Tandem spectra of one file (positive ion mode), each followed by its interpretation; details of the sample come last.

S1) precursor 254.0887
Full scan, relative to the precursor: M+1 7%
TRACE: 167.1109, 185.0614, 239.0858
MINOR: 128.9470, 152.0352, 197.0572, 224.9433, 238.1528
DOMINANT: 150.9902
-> Best ion formula, uncertain: C16H13O3+. What was isolated is the M+1 isotope of that ion. It comes off at 73.5 min. CE 35.

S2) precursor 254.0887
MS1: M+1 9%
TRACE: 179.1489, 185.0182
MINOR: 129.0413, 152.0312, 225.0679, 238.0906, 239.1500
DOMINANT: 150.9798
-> Best ion formula, uncertain: C16H13O3+. What was isolated is the M+1 isotope of that ion. It comes off at 73.5 min. CE 35.

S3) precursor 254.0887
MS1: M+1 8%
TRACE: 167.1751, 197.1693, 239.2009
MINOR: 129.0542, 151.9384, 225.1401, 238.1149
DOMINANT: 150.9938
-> Best ion formula, uncertain: C16H13O3+. What was isolated is the M+1 isotope of that ion. It comes off at 73.6 min. CE 35.

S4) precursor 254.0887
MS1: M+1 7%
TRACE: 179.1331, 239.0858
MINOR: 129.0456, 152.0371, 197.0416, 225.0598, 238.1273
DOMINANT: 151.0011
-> No confident match or formula. It comes off at 73.6 min. CE 35.

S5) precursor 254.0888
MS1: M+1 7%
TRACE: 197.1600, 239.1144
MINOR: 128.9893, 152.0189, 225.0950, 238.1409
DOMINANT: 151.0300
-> Best ion formula, uncertain: C16H13O3+. What was isolated is the M+1 isotope of that ion. It comes off at 73.6 min. CE 35.

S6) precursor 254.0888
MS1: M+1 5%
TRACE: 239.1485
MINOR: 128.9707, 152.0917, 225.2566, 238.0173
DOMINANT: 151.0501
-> No confident match or formula. It comes off at 73.7 min. CE 35.

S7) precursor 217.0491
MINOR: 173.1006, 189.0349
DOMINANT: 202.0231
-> Best ion formula, uncertain: C12H9O4+. Some main peaks are unassigned, so the spectrum may be mixed. It comes off at 74.3 min. CE 35.

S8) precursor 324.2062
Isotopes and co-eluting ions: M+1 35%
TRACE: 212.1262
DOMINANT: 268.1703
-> Best ion formula, uncertain: C20H26N3O+. A better scan would help confirm this. It comes off at 74.4 min. CE 35.
Assigned peaks: m/z 268.1703 C18H22NO+ (C2H4N2 lost)

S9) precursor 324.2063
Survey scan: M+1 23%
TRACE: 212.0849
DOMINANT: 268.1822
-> Best ion formula, uncertain: C20H26N3O+. It comes off at 74.5 min. CE 35.
Assigned peaks: m/z 268.1822 C19H24O+•

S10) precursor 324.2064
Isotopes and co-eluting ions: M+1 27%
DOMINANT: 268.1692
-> Best ion formula, uncertain: C20H26N3O+. A better scan would help confirm this. It comes off at 74.5 min. CE 35.
Assigned peaks: m/z 268.1692 C18H22NO+ (C2H4N2 lost)

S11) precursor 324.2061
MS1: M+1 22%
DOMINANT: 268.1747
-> Best ion formula, uncertain: C20H26N3O+. A better scan would help confirm this. Some main peaks are unassigned, so the spectrum may be mixed. It comes off at 74.6 min. CE 35.

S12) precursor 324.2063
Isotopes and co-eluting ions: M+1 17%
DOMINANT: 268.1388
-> Best ion formula, uncertain: C20H26N3O+. A better scan would help confirm this. Some main peaks are unassigned, so the spectrum may be mixed. It comes off at 74.6 min. CE 35.

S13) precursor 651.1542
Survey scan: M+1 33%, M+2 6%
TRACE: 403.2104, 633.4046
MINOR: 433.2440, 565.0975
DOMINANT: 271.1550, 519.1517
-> Tentative formulas, best first: C29H31O17+ 0.89. The first would be C29H30O17 as [M+H]+. Under C29H31O17+: assigned ions: 565.0975 C28H21O13+, 519.1517 C25H27O12+, 271.1550 C14H23O5+. It comes off at 74.7 min. CE 35.

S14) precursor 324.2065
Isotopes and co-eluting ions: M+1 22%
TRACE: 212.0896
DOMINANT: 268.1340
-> Best ion formula, uncertain: C20H26N3O+. A better scan would help confirm this. Some main peaks are unassigned, so the spectrum may be mixed. It comes off at 74.7 min. CE 35.

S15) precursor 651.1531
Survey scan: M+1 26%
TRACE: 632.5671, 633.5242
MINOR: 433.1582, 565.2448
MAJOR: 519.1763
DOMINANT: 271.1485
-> Tentative formulas, best first: C40H25F2N2O3S+ 0.21; C43H24FN2O2S+ 0.17. It comes off at 74.9 min. CE 35.

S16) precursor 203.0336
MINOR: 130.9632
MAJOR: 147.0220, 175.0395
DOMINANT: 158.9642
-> Best ion formula, uncertain: C11H7O4+. A better scan would help confirm this. Some main peaks are unassigned, so the spectrum may be mixed. It comes off at 75.1 min. CE 35.

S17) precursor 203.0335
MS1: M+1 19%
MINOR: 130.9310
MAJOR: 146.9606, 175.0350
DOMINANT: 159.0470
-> Best ion formula, uncertain: C11H7O4+. It comes off at 75.2 min. CE 35.

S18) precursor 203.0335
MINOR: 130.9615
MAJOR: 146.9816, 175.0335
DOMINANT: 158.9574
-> Likely inorganic or metal-containing ion. It comes off at 75.3 min. CE 35.

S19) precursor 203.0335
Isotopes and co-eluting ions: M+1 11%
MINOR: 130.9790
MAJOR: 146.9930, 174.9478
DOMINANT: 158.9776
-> Likely inorganic or metal-containing ion. It comes off at 75.5 min. CE 35.

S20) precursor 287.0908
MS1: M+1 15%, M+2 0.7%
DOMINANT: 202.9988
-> Best ion formula, uncertain: C16H15O5+. A better scan would help confirm this. It comes off at 75.5 min. CE 35.

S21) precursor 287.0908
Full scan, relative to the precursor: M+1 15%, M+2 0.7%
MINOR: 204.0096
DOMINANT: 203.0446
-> Best ion formula, uncertain: C16H15O5+. A better scan would help confirm this. Some main peaks are unassigned, so the spectrum may be mixed. It comes off at 75.5 min. CE 35.

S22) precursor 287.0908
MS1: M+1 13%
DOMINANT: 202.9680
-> Best ion formula, uncertain: C16H15O5+. A better scan would help confirm this. Some main peaks are unassigned, so the spectrum may be mixed. It comes off at 75.6 min. CE 35.

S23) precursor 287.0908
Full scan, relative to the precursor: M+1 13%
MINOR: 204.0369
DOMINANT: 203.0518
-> Best ion formula, uncertain: C16H15O5+. A better scan would help confirm this. Some main peaks are unassigned, so the spectrum may be mixed. It comes off at 75.6 min. CE 35.

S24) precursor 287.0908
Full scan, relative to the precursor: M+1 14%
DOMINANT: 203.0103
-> Best ion formula, uncertain: C16H15O5+. A better scan would help confirm this. Some main peaks are unassigned, so the spectrum may be mixed. It comes off at 75.6 min. CE 35.

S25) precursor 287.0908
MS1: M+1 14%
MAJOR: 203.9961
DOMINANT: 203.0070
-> Best ion formula, uncertain: C16H15O5+. A better scan would help confirm this. Some main peaks are unassigned, so the spectrum may be mixed. It comes off at 75.6 min. CE 35.

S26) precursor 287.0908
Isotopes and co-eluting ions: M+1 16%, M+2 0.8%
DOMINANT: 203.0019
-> Best ion formula, uncertain: C16H15O5+. A better scan would help confirm this. Some main peaks are unassigned, so the spectrum may be mixed. It comes off at 75.6 min. CE 35.

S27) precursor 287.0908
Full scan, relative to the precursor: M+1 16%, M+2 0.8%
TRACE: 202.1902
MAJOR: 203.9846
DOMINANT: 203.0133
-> Best ion formula, uncertain: C16H15O5+. A better scan would help confirm this. It comes off at 75.6 min. CE 35.
Candidates for C16H14O5 [M+H]+, with the chance of each: Oxypeucedanin, CC1(C)OC1COc1c2ccoc2cc2oc(=O)ccc12: 0.21; Pabulenol, C=C(C)C(O)COc1c2ccoc2cc2oc(=O)ccc12: 0.03; other: 0.76

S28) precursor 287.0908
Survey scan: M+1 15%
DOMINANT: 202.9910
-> Best ion formula, uncertain: C16H15O5+. A better scan would help confirm this. Some main peaks are unassigned, so the spectrum may be mixed. It comes off at 75.7 min. CE 35.

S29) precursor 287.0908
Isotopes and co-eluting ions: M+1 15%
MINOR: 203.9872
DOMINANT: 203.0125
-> Best ion formula, uncertain: C16H15O5+. A better scan would help confirm this. It comes off at 75.7 min. CE 35.
Candidates for C16H14O5 [M+H]+, with the chance of each: Oxypeucedanin, CC1(C)OC1COc1c2ccoc2cc2oc(=O)ccc12: 0.21; Pabulenol, C=C(C)C(O)COc1c2ccoc2cc2oc(=O)ccc12: 0.03; other: 0.76

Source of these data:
Listed for the study as a whole: Petroselinum crispum, blank sample
Acquired on: LTQ-FT (Thermo Fisher Scientific)
Sample metadata: cultivar: Paramount; treatment: cultivation shelf grown, 15N labeled; tissue: shoot; organism: Petroselinum crispum
Study: LC-MS analysis of parsley
Repository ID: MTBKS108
